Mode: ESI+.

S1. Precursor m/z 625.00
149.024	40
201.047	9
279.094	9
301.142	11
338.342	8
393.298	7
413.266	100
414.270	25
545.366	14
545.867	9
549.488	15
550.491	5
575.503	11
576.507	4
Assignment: Reads as siloxane background ion. A better scan would help confirm this. Confidence 0.93. tR 12.8 min.

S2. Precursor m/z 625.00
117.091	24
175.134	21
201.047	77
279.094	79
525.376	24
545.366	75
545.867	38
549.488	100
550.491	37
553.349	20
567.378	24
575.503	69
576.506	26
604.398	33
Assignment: Reads as siloxane background ion. A better scan would help confirm this. Confidence 0.93. tR 12.8 min.

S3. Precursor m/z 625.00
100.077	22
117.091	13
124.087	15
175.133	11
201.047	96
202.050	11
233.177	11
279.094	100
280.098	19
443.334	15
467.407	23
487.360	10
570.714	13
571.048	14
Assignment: Reads as siloxane background ion. A better scan would help confirm this. Confidence 0.93. tR 14.1 min.

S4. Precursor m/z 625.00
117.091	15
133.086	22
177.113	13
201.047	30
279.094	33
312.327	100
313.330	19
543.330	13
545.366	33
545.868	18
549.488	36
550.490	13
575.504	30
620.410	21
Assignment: Reads as siloxane background ion. A better scan would help confirm this. Confidence 0.93. tR 12.8 min.

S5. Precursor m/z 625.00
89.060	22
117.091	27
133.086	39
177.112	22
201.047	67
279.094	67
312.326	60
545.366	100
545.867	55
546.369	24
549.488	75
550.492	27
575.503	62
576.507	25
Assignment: Reads as siloxane background ion. A better scan would help confirm this. Confidence 0.93. tR 12.8 min.

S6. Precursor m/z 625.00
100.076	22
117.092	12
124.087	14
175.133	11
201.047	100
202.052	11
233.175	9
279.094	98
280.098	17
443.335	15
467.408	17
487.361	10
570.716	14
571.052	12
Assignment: Reads as siloxane background ion. A better scan would help confirm this. Confidence 0.93. tR 14.1 min.

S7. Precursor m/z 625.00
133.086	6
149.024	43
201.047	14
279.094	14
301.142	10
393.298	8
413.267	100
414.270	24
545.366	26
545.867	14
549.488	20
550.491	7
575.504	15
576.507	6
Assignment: Reads as siloxane background ion. A better scan would help confirm this. Confidence 0.93. tR 12.8 min.

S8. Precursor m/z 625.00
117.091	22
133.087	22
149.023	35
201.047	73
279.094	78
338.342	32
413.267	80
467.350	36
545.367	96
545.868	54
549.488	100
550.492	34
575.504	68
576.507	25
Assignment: Reads as siloxane background ion. A better scan would help confirm this. Confidence 0.93. tR 12.8 min.

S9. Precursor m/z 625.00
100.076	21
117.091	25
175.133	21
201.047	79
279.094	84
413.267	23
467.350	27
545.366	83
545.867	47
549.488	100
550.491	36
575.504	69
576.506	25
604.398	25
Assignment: Reads as siloxane background ion. A better scan would help confirm this. Confidence 0.93. tR 12.8 min.

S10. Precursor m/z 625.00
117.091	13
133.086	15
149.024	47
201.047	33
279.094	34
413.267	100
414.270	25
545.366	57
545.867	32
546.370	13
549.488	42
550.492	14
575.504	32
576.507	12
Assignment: Reads as siloxane background ion. A better scan would help confirm this. Confidence 0.93. tR 12.8 min.

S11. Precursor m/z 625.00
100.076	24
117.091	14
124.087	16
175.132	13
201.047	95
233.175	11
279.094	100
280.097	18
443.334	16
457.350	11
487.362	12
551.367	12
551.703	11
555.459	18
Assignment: Reads as siloxane background ion. A better scan would help confirm this. Confidence 0.93. tR 14.1 min.

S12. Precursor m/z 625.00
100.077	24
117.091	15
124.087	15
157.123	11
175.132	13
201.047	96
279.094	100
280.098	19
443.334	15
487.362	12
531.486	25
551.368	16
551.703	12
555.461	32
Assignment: Reads as siloxane background ion. A better scan would help confirm this. Confidence 0.93. tR 14.1 min.

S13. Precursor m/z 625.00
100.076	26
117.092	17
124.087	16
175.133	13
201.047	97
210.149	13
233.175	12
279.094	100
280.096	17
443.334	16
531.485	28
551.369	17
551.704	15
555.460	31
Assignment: Reads as siloxane background ion. A better scan would help confirm this. Confidence 0.93. tR 14.1 min.

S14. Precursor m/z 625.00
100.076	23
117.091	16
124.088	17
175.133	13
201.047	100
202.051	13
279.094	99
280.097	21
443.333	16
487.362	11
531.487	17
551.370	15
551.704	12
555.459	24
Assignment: Reads as siloxane background ion. A better scan would help confirm this. Confidence 0.93. tR 14.1 min.

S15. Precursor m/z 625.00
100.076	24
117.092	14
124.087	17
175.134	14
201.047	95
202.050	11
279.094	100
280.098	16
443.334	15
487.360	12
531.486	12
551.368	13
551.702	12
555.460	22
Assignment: Reads as siloxane background ion. A better scan would help confirm this. Confidence 0.93. tR 14.1 min.

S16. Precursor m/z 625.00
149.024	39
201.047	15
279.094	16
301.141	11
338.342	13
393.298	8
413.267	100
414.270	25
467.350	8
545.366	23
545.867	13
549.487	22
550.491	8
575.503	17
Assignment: Reads as siloxane background ion. A better scan would help confirm this. Confidence 0.93. tR 12.8 min.

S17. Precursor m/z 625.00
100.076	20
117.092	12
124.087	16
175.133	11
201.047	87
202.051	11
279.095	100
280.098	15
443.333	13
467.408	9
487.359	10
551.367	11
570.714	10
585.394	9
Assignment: Reads as siloxane background ion. A better scan would help confirm this. Confidence 0.93. tR 14.1 min.

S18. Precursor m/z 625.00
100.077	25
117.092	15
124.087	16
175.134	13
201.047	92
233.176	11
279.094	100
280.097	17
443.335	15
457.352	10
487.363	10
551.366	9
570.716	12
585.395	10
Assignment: Reads as siloxane background ion. A better scan would help confirm this. Confidence 0.93. tR 14.1 min.

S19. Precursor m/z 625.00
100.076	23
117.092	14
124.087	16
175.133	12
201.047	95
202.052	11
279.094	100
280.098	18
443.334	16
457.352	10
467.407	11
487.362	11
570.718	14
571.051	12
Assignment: Reads as siloxane background ion. A better scan would help confirm this. Confidence 0.93. tR 14.1 min.

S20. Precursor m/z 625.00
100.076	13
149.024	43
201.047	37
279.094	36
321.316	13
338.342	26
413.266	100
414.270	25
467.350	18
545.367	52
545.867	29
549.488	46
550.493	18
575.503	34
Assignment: Reads as siloxane background ion. A better scan would help confirm this. Confidence 0.93. tR 12.8 min.

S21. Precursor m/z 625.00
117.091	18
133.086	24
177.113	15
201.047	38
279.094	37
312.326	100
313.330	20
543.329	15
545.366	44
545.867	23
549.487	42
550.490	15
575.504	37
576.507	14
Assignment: Reads as siloxane background ion. A better scan would help confirm this. Confidence 0.93. tR 12.8 min.

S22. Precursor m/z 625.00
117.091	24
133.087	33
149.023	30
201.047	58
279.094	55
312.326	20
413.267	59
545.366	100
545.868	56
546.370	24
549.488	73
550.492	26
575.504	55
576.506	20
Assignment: Reads as siloxane background ion. A better scan would help confirm this. Confidence 0.93. tR 12.8 min.

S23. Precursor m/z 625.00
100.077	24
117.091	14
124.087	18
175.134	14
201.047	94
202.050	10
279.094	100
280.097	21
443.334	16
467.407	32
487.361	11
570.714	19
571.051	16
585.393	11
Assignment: Reads as siloxane background ion. A better scan would help confirm this. Confidence 0.93. tR 14.1 min.

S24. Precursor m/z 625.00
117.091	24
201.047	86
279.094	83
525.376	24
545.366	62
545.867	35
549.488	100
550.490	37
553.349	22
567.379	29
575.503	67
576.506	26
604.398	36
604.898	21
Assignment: Reads as siloxane background ion. A better scan would help confirm this. Confidence 0.93. tR 12.8 min.

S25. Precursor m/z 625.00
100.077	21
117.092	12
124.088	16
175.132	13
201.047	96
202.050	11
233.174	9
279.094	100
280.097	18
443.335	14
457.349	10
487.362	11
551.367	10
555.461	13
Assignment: Reads as siloxane background ion. A better scan would help confirm this. Confidence 0.93. tR 14.1 min.

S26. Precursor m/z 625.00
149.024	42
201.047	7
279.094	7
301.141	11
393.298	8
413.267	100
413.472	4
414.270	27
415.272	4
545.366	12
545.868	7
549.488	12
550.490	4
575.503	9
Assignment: Reads as siloxane background ion. A better scan would help confirm this. Confidence 0.93. tR 12.8 min.

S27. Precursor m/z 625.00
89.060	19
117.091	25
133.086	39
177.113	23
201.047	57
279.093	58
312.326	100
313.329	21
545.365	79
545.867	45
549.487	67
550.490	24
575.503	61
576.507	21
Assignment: Reads as siloxane background ion. A better scan would help confirm this. Confidence 0.93. tR 12.8 min.

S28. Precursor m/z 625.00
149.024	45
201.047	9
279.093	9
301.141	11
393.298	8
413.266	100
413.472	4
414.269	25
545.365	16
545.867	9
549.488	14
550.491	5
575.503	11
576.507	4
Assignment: Reads as siloxane background ion. A better scan would help confirm this. Confidence 0.93. tR 12.8 min.

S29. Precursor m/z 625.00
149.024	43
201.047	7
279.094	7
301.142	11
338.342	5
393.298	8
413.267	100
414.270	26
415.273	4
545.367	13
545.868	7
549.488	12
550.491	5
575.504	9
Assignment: Reads as siloxane background ion. A better scan would help confirm this. Confidence 0.93. tR 12.8 min.

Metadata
Source given for the study: cover crops
Setting: hydroponic
Material: root exudate
Method: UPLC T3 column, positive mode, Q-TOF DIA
Project: CoverCrop RootExudates LCMS/MS DIA
Accession: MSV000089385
